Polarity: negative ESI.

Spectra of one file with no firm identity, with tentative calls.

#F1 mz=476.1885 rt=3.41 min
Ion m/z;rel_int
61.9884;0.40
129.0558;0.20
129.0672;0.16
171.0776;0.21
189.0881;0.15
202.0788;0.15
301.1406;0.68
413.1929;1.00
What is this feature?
Candidate ion formulas, none certain: C19H30N3O11-, score 0.70. If C19H30N3O11-: main product ions: 301.1406 C13H21N2O6-, 189.0881 C7H13N2O4-, 171.0776 C7H11N2O3-, 129.0672 C5H9N2O2-, 129.0558 C6H9O3-.

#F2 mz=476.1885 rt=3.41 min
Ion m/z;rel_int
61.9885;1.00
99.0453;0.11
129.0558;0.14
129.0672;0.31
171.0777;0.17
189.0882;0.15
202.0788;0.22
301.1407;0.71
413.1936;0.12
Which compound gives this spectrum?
Candidate ion formulas, none certain: C19H30N3O11-, score 0.69. If C19H30N3O11-: main product ions: 301.1407 C13H21N2O6-, 189.0882 C7H13N2O4-, 171.0777 C7H11N2O3-, 129.0672 C5H9N2O2-, 129.0558 C6H9O3-, 99.0453 C5H7O2-.

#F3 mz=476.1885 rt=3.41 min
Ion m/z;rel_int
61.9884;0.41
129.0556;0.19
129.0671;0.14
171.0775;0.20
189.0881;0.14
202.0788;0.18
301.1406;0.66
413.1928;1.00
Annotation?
Candidate ion formulas, none certain: C19H30N3O11-, score 0.76. If C19H30N3O11-: assigned ions: 301.1406 C13H21N2O6-, 189.0881 C7H13N2O4-, 171.0775 C7H11N2O3-, 129.0671 C5H9N2O2-, 129.0556 C6H9O3-.

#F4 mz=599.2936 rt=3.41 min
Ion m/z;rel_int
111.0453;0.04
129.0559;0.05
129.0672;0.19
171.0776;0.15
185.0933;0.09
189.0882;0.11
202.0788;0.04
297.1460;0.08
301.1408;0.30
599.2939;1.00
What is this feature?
Candidate ion formulas, none certain: C27H43N4O11-, score 0.52. If right, neutral C27H44N4O11, [M-H]-. If C27H43N4O11-: fragment formulas: 301.1408 C13H21N2O6-, 297.1460 C14H21N2O5-, 189.0882 C7H13N2O4-, 185.0933 C8H13N2O3-, 171.0776 C7H11N2O3-, 129.0672 C5H9N2O2-, 129.0559 C6H9O3-, 111.0453 C6H7O2-.

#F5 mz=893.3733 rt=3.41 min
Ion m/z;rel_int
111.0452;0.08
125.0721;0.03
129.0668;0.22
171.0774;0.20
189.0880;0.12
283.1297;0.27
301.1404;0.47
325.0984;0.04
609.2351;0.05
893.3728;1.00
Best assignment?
Low-mass fragments fit 171.0774 C7H11N2O3-, 129.0668 C5H9N2O2-, 125.0721 C6H9N2O-, 111.0452 C6H7O2-.

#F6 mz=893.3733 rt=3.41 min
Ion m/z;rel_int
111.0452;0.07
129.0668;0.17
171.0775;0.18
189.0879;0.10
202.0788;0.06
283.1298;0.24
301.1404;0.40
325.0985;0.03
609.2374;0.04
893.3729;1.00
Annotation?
Low-mass fragments fit 171.0775 C7H11N2O3-, 129.0668 C5H9N2O2-, 111.0452 C6H7O2-.

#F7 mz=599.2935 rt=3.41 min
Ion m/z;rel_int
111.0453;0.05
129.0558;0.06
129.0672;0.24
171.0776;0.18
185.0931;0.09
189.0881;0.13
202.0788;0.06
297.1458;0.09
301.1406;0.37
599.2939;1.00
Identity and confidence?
Candidate ion formulas, none certain: C27H43N4O11-, score 0.52. If right, neutral C27H44N4O11, [M-H]-. If C27H43N4O11-: assigned ions: 301.1406 C13H21N2O6-, 297.1458 C14H21N2O5-, 189.0881 C7H13N2O4-, 185.0931 C8H13N2O3-, 171.0776 C7H11N2O3-, 129.0672 C5H9N2O2-, 129.0558 C6H9O3-, 111.0453 C6H7O2-.

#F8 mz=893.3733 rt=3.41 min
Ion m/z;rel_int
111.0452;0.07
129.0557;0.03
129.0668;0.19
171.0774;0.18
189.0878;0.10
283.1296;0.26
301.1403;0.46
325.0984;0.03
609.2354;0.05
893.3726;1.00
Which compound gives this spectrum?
Low-mass fragments fit 171.0774 C7H11N2O3-, 129.0668 C5H9N2O2-, 129.0557 C6H9O3-, 111.0452 C6H7O2-.

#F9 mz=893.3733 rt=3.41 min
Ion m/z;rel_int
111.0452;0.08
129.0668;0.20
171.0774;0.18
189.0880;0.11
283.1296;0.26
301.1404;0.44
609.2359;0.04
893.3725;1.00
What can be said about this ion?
Low-mass fragments fit 171.0774 C7H11N2O3-, 129.0668 C5H9N2O2-, 111.0452 C6H7O2-.

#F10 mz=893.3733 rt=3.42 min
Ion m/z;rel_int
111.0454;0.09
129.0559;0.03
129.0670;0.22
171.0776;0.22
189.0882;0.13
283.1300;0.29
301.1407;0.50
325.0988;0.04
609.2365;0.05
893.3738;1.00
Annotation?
Low-mass fragments fit 171.0776 C7H11N2O3-, 129.0670 C5H9N2O2-, 129.0559 C6H9O3-, 111.0454 C6H7O2-.

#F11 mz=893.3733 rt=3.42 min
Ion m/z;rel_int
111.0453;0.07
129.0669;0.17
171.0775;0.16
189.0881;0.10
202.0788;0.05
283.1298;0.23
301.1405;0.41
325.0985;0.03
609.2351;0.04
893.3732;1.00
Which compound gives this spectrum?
Low-mass fragments fit 171.0775 C7H11N2O3-, 129.0669 C5H9N2O2-, 111.0453 C6H7O2-.

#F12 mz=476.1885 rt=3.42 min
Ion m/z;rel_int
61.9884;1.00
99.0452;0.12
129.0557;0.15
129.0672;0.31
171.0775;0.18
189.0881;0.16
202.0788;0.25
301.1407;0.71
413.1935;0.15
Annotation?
Candidate ion formulas, none certain: C19H30N3O11-, score 0.76. If C19H30N3O11-: peaks explained: 301.1407 C13H21N2O6-, 189.0881 C7H13N2O4-, 171.0775 C7H11N2O3-, 129.0672 C5H9N2O2-, 129.0557 C6H9O3-, 99.0452 C5H7O2-.

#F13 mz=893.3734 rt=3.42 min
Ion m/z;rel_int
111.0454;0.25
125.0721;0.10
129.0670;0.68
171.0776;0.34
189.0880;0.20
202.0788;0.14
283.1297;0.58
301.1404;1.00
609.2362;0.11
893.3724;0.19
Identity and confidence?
Low-mass fragments fit 171.0776 C7H11N2O3-, 129.0670 C5H9N2O2-, 125.0721 C6H9N2O-, 111.0454 C6H7O2-.

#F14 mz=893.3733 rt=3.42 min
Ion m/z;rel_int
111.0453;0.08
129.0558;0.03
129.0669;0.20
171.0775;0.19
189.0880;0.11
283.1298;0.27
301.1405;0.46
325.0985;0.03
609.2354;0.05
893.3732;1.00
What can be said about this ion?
Low-mass fragments fit 171.0775 C7H11N2O3-, 129.0669 C5H9N2O2-, 129.0558 C6H9O3-, 111.0453 C6H7O2-.

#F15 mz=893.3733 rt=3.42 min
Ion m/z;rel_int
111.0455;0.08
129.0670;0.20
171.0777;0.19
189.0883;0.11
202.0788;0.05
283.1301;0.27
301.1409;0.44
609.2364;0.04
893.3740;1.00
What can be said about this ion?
Low-mass fragments fit 171.0777 C7H11N2O3-, 129.0670 C5H9N2O2-, 111.0455 C6H7O2-.

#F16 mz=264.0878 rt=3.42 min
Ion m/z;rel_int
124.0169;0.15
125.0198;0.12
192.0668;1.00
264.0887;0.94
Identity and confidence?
Likely formula C13H15NO5 ([M-H]-, ion C13H14NO5-).
Peak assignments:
  264.0887: precursor
  192.0668: C10H10NO3- (loss of C3H4O2)
  124.0169: C6H4O3-•

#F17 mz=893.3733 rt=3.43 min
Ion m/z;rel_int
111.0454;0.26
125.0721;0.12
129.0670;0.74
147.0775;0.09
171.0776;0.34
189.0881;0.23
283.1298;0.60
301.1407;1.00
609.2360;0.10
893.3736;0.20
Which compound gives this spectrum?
Low-mass fragments fit 171.0776 C7H11N2O3-, 147.0775 C5H11N2O3-, 129.0670 C5H9N2O2-, 125.0721 C6H9N2O-, 111.0454 C6H7O2-.

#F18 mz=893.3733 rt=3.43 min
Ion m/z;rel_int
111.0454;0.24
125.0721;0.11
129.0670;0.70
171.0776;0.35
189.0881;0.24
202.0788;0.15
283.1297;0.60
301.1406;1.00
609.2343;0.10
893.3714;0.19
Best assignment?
Low-mass fragments fit 171.0776 C7H11N2O3-, 129.0670 C5H9N2O2-, 125.0721 C6H9N2O-, 111.0454 C6H7O2-.

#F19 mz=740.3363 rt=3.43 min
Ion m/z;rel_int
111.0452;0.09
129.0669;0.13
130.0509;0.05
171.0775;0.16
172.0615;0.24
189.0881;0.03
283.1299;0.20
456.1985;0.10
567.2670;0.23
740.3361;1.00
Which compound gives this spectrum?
Candidate ion formulas, none certain: C33H50N5O14-, score 0.26. Low-mass fragments fit 172.0615 C7H10NO4-, 171.0775 C7H11N2O3-, 130.0509 C5H8NO3-, 129.0669 C5H9N2O2-, 111.0452 C6H7O2-.

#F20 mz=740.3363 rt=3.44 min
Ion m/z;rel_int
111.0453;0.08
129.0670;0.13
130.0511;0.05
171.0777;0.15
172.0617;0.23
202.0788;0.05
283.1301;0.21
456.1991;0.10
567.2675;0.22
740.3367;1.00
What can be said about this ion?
Candidate ion formulas, none certain: C33H50N5O14-, score 0.19. Low-mass fragments fit 172.0617 C7H10NO4-, 171.0777 C7H11N2O3-, 130.0511 C5H8NO3-, 129.0670 C5H9N2O2-, 111.0453 C6H7O2-.

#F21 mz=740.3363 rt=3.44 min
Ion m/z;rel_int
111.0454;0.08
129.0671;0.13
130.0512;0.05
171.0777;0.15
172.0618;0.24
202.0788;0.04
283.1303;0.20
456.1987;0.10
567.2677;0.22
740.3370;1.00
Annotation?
Candidate ion formulas, none certain: C33H50N5O14-, score 0.19. Low-mass fragments fit 172.0618 C7H10NO4-, 171.0777 C7H11N2O3-, 130.0512 C5H8NO3-, 129.0671 C5H9N2O2-, 111.0454 C6H7O2-.

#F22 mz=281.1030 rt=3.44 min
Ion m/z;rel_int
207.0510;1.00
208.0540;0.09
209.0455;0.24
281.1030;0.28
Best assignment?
Tentative composition C14H17O6-. Some main peaks are unassigned, so the spectrum may be mixed.

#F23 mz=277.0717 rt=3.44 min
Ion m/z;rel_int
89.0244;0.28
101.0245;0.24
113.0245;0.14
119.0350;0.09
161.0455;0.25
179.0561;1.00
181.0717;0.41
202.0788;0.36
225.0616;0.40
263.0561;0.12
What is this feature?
Ion formula C14H13O6-; adduct and structure open. This scan alone may not settle the call.

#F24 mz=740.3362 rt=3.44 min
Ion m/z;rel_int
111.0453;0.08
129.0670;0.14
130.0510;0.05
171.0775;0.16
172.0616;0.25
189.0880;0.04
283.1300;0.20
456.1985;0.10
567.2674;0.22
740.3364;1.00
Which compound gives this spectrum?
Candidate ion formulas, none certain: C33H50N5O14-, score 0.20. Low-mass fragments fit 172.0616 C7H10NO4-, 171.0775 C7H11N2O3-, 130.0510 C5H8NO3-, 129.0670 C5H9N2O2-, 111.0453 C6H7O2-.

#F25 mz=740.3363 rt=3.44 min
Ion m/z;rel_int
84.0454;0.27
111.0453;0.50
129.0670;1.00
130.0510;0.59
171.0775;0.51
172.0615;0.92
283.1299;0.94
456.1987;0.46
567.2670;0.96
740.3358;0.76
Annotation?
Candidate ion formulas, none certain: C33H50N5O14-, score 0.19. Low-mass fragments fit 172.0615 C7H10NO4-, 171.0775 C7H11N2O3-, 130.0510 C5H8NO3-, 129.0670 C5H9N2O2-, 111.0453 C6H7O2-, 84.0454 C4H6NO-.

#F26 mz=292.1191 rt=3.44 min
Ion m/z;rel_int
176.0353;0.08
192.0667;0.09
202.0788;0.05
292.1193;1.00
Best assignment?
Likely formula C15H19NO5 ([M-H]-, ion C15H18NO5-).
Peak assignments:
  292.1193: precursor
  192.0667: C10H10NO3-
  176.0353: C9H6NO3-

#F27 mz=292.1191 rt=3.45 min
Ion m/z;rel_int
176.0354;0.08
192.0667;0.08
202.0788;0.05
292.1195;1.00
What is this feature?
Likely formula C15H19NO5 ([M-H]-, ion C15H18NO5-).
Peak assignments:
  292.1195: precursor
  192.0667: C10H10NO3-
  176.0354: C9H6NO3-

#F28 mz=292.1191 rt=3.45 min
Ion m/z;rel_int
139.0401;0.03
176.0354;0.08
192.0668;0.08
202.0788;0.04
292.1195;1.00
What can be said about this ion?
Likely formula C15H19NO5 ([M-H]-, ion C15H18NO5-).
Peak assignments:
  292.1195: precursor
  192.0668: C10H10NO3-
  176.0354: C9H6NO3-
  139.0401: C7H7O3-

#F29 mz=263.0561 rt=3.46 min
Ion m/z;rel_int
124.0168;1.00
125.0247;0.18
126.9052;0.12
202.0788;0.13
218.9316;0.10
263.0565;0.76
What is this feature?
Likely formula C13H12O6 ([M-H]-, ion C13H11O6-).
Peak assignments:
  263.0565: precursor
  125.0247: C6H5O3-
  124.0168: C6H4O3-•

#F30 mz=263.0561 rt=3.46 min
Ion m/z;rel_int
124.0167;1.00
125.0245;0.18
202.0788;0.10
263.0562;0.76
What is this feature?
Likely formula C13H12O6 ([M-H]-, ion C13H11O6-).
Peak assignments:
  263.0562: precursor
  125.0245: C6H5O3-
  124.0167: C6H4O3-•
